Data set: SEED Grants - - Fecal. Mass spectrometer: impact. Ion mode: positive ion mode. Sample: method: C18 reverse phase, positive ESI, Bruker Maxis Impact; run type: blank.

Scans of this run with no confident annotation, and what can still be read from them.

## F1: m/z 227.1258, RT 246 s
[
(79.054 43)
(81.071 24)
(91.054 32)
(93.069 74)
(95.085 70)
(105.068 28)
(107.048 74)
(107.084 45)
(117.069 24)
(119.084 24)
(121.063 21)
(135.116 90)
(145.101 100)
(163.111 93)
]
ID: Likely formula C12H18O4 ([M+H]+, ion C12H19O4+). (p = 0.77).
Fragment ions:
- 163.111: C11H15O+ loss of CH2O2 + H2O
- 145.101: C11H13+ loss of CH6O4
- 135.116: C10H15+ loss of C2H4O4
- 121.063: C8H9O+ loss of C4H10O3
- 117.069: C9H9+ loss of C3H10O4
- 107.084: C8H11+ loss of C4H8O4
- 107.048: C7H7O+ loss of C5H12O3
- 95.085: C7H11+ loss of C5H8O4
- 93.069: C7H9+ loss of C5H10O4
- 91.054: C7H7+ loss of C5H12O4
- 81.071: C6H9+ loss of C6H10O4
- 79.054: C6H7+ loss of C6H12O4

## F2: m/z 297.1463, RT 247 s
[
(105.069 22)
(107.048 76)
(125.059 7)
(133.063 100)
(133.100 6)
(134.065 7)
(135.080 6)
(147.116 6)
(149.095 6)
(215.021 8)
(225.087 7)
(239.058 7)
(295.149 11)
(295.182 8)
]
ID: Ion formula probably C19H21O3+. A better scan would help confirm this. (p = 0.84).
Fragment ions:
- 149.095: C10H13O+ loss of C9H8O2
- 147.116: C11H15+ loss of C8H6O3
- 135.080: C9H11O+ loss of C10H10O2
- 133.100: C10H13+ loss of C9H8O3
- 133.063: C9H9O+ loss of C10H12O2
- 125.059: C7H9O2+ loss of C12H12O
- 107.048: C7H7O+ loss of C12H14O2
- 105.069: C8H9+ loss of C11H12O3

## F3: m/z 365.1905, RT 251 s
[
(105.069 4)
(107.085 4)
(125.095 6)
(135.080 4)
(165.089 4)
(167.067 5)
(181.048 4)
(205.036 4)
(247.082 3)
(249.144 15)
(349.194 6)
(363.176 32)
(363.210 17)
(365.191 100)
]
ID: No confident match or formula.

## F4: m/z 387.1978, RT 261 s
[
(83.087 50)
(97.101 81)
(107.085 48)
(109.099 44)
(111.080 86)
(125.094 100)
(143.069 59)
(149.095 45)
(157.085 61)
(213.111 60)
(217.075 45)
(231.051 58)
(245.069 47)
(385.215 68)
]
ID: Low-mass fragments fit 97.101 C7H13+, 83.087 C6H11+.

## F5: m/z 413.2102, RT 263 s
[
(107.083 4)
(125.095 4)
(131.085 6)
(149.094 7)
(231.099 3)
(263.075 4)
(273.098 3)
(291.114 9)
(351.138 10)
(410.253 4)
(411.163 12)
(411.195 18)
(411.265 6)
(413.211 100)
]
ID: Ion formula probably C19H34NaO8+. This ion alone may not settle the call.

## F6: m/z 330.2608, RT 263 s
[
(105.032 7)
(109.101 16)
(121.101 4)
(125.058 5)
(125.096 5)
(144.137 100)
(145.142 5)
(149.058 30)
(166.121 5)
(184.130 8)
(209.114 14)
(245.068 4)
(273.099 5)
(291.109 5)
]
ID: Ion formula probably C18H36NO4+. (p = 0.50).
Fragment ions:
- 166.121: C10H16NO+ loss of C8H20O3
- 144.137: C8H18NO+ loss of C10H18O3
- 125.096: C8H13O+
- 125.058: C7H9O2+
- 121.101: C9H13+
- 109.101: C8H13+
- 105.032: C7H5O+

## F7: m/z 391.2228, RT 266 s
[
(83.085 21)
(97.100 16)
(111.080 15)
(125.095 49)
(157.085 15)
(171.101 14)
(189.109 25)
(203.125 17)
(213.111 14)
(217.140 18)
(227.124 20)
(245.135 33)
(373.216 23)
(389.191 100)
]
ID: Low-mass fragments fit 97.100 C7H13+, 83.085 C6H11+.

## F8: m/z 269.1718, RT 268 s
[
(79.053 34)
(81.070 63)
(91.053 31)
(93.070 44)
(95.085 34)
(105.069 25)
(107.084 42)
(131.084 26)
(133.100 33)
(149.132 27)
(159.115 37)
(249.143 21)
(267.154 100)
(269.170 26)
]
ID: Ion formula probably C15H25O4+. A better scan would help confirm this. (p = 0.73).
Fragment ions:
- 149.132: C11H17+ loss of C4H8O4
- 133.100: C10H13+ loss of C5H12O4
- 107.084: C8H11+ loss of C7H14O4
- 105.069: C8H9+ loss of C7H16O4
- 95.085: C7H11+ loss of C8H14O4
- 93.070: C7H9+ loss of C8H16O4
- 91.053: C7H7+ loss of C8H18O4
- 81.070: C6H9+ loss of C9H16O4
- 79.053: C6H7+ loss of C9H18O4

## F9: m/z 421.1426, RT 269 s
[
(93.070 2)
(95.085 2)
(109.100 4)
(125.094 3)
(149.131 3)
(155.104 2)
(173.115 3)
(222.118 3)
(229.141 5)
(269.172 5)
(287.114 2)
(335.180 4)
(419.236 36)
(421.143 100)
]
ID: Ion formula probably C19H26NaO9+. This ion alone may not settle the call.

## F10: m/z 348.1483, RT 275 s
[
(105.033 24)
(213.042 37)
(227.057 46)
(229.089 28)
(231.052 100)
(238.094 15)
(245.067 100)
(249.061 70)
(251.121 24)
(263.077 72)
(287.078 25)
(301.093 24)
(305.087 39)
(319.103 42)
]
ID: Unknown.

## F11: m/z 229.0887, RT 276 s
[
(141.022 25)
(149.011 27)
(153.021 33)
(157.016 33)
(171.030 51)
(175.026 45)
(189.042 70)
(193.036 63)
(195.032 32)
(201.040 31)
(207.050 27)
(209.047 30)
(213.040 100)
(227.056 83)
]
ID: Unassigned.

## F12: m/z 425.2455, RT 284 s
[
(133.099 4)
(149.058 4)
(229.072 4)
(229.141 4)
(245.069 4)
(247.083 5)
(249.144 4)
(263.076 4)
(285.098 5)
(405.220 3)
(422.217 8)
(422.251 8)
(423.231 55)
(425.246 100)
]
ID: Candidate ion formulas, none certain: C25H33N2O4+ (score 0.19, explains 81%).

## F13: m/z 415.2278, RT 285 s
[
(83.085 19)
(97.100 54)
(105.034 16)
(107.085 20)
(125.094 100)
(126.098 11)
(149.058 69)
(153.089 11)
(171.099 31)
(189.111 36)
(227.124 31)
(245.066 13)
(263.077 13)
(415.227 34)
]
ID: Candidate ion formulas, none certain: C23H29F2N4O+ (score 0.72, explains 90%). The first would be C23H28F2N4O as [M+H]+. Under C23H29F2N4O+: fragments: 263.077 C12H9F2N4O+, 245.066 C12H7F2N4+, 189.111 C10H15F2O+, 171.099 C10H13F2+, 107.085 C8H11+, 105.034 C7H5O+, 97.100 C7H13+, 83.085 C6H11+.

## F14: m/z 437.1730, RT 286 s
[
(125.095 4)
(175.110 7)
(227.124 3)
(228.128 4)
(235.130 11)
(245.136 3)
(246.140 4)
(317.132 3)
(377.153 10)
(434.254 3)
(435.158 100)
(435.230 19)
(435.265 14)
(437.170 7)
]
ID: Ion formula probably C20H30NaO9+. Some main peaks are unassigned, so the spectrum may be mixed.

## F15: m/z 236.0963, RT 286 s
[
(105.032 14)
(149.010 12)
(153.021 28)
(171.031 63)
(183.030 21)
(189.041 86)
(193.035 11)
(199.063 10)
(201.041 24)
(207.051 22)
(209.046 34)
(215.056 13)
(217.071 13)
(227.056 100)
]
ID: Reads as calcium adduct ion (CaC11H18NO2+). (p = 0.69)
